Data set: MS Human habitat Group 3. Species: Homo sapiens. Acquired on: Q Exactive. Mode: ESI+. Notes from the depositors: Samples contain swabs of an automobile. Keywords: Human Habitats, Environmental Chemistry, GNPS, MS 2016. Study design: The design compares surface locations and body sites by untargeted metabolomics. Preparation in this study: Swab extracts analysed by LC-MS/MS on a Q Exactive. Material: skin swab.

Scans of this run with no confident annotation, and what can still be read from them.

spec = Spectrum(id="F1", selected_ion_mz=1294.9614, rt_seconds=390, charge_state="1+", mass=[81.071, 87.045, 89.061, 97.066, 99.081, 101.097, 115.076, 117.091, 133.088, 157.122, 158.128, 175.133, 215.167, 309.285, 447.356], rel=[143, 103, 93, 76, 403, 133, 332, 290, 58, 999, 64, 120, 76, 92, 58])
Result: By mass alone: 117.091 C6H13O2+, 115.076 C6H11O2+, 101.097 C6H13O+, 99.081 C6H11O+, 81.071 C6H9+.

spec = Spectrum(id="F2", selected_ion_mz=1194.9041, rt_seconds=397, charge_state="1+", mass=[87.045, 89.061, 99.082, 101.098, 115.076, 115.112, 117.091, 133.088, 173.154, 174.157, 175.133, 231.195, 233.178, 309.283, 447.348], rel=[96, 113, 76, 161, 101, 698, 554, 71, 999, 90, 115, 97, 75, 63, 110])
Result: By mass alone: 117.091 C6H13O2+, 115.112 C7H15O+, 115.076 C6H11O2+.

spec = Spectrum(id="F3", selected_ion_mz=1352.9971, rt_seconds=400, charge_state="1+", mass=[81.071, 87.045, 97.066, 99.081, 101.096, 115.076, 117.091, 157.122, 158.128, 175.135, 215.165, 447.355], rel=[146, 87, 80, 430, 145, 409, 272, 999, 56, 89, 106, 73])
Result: By mass alone: 117.091 C6H13O2+, 115.076 C6H11O2+, 101.096 C6H13O+, 99.081 C6H11O+, 81.071 C6H9+.

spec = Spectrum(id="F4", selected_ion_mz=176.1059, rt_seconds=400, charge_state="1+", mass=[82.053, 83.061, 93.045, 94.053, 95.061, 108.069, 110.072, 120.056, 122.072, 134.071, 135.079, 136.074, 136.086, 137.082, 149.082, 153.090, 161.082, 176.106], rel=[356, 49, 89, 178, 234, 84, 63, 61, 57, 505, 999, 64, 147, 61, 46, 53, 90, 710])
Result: By mass alone: 134.071 C7H8N3+, 122.072 C6H8N3+, 120.056 C6H6N3+.

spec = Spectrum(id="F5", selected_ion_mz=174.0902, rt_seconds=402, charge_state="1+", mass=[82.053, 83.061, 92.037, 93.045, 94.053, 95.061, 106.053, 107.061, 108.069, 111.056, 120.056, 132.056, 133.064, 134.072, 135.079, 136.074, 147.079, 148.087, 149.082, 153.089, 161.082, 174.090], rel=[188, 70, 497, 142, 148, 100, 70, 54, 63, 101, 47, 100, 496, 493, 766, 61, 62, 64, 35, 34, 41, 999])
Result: By mass alone: 134.072 C7H8N3+, 132.056 C7H6N3+, 120.056 C6H6N3+, 107.061 C6H7N2+.

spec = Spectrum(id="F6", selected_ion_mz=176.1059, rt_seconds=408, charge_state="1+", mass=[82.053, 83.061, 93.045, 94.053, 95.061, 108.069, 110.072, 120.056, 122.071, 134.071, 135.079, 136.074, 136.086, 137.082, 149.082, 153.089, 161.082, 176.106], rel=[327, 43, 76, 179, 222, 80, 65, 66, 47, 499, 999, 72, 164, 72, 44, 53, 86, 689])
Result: By mass alone: 134.071 C7H8N3+, 120.056 C6H6N3+.

spec = Spectrum(id="F7", selected_ion_mz=179.0930, rt_seconds=412, charge_state="1+", mass=[81.045, 83.061, 95.061, 96.056, 97.077, 110.072, 111.092, 111.969, 112.087, 116.972, 120.056, 121.076, 122.072, 136.087, 137.082, 137.107, 138.067, 138.086, 138.102, 139.061, 139.098, 139.988, 161.082, 162.102, 163.097, 179.093], rel=[59, 45, 255, 85, 106, 167, 74, 48, 121, 137, 66, 44, 84, 171, 999, 50, 46, 75, 177, 73, 120, 60, 66, 74, 52, 213], annotation=["C4H5N2+ (loss of C4H6N2O)", "C4H7N2+ (loss of C4H4N2O)", "C5H7N2+ (loss of C3H4N2O)", "C4H6N3+ (loss of C4H5NO)", "C5H9N2+ (loss of C3H2N2O)", "C5H8N3+ (loss of C3H3NO)", "C6H11N2+ (loss of C2N2O)", "", "C5H10N3+ (loss of C3HNO)", "", "C6H6N3+ (loss of C2H5NO)", "C7H9N2+ (loss of CH2N2O)", "C6H8N3+ (loss of C2H3NO)", "C7H10N3+ (loss of HNCO)", "C6H9N4+ (loss of C2H2O)", "", "C6H8N3O+ (loss of C2H3N)", "", "", "C5H7N4O+ (loss of C3H4)", "", "", "C8H9N4+ (loss of H2O)", "", "", "precursor"])
Result: Likely formula C8H10N4O ([M+H]+, ion C8H11N4O+). Estimated probability 0.83.

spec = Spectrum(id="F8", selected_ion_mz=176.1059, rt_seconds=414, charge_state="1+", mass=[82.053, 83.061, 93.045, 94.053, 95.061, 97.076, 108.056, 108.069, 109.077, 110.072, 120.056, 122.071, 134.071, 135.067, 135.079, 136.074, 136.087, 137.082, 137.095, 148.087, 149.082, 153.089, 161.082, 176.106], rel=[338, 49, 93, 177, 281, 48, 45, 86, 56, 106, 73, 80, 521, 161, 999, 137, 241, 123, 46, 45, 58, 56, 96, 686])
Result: Best ion formula, uncertain: C11H14NO+. This spectrum alone may not be enough to confirm it.

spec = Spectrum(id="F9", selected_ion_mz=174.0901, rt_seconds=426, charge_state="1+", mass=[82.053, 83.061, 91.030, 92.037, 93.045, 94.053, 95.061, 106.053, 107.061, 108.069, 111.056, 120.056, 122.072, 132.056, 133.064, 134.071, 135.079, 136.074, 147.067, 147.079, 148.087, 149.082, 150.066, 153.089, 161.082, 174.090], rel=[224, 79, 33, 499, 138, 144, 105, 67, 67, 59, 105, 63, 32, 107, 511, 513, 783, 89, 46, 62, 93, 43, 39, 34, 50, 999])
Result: By mass alone: 134.071 C7H8N3+, 132.056 C7H6N3+, 120.056 C6H6N3+, 107.061 C6H7N2+.

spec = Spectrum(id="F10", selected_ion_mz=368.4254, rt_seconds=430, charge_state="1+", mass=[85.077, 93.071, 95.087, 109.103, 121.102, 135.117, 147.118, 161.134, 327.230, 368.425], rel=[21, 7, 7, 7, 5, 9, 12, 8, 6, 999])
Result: Best ion formula, uncertain: C25H54N+. This spectrum alone may not be enough to confirm it.

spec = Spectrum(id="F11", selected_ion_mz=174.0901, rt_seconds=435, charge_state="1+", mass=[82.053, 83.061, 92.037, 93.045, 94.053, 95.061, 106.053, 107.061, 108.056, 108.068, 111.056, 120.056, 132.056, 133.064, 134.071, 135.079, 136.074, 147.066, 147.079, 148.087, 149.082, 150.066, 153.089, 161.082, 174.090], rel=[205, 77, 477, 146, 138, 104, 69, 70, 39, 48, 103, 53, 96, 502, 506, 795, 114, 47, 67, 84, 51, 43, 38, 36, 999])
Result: By mass alone: 134.071 C7H8N3+, 132.056 C7H6N3+, 120.056 C6H6N3+, 107.061 C6H7N2+.

spec = Spectrum(id="F12", selected_ion_mz=360.3626, rt_seconds=436, charge_state="1+", mass=[87.045, 89.061, 91.055, 92.059, 119.086, 120.090, 131.072, 240.272, 268.300, 269.303, 360.362], rel=[46, 42, 390, 30, 220, 31, 25, 33, 235, 57, 999], annotation=["", "", "C7H7+", "", "C9H11+", "", "", "", "C18H38N+ (loss of C7H8)", "", "precursor"])
Result: Likely Cetalkonium, CCCCCCCCCCCCCCCC[N+](C)(C)Cc1ccccc1 or a close isomer (C25H46N, [M]+). A better scan would help confirm this. Estimated probability 0.89.
Ranked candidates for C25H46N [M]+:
  0.89 Cetalkonium, CCCCCCCCCCCCCCCC[N+](C)(C)Cc1ccccc1
  0.11 none of these

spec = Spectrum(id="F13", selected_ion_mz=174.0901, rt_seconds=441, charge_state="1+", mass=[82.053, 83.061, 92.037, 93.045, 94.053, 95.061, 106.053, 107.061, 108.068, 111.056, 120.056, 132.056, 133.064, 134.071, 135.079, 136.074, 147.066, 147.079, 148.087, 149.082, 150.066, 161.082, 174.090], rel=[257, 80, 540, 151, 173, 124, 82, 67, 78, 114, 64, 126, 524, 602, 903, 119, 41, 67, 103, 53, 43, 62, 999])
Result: By mass alone: 134.071 C7H8N3+, 132.056 C7H6N3+, 120.056 C6H6N3+, 107.061 C6H7N2+.

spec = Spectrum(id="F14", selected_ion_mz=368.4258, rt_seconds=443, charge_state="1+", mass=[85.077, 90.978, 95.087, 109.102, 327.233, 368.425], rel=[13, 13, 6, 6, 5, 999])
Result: Best ion formula, uncertain: C25H54N+.

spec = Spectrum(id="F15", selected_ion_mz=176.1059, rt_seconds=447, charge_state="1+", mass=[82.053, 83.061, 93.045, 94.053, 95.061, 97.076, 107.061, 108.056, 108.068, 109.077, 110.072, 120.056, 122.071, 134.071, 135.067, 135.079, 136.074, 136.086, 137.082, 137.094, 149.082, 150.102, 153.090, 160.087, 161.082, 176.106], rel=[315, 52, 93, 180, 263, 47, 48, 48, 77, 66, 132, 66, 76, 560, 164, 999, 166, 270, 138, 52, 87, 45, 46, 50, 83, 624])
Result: By mass alone: 136.086 C7H10N3+, 134.071 C7H8N3+, 122.071 C6H8N3+, 120.056 C6H6N3+, 109.077 C6H9N2+.
